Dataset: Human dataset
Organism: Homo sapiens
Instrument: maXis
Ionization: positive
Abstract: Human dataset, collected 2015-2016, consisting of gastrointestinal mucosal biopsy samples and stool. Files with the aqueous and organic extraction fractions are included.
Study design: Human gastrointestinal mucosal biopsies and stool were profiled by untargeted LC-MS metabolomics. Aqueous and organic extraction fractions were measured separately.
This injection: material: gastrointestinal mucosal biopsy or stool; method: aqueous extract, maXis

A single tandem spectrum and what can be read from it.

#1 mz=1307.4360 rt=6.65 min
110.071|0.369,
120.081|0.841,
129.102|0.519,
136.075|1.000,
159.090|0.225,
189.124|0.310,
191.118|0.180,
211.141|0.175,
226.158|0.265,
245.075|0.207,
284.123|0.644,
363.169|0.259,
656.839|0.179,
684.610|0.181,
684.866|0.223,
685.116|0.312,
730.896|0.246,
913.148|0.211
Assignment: Formula: undetermined. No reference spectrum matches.
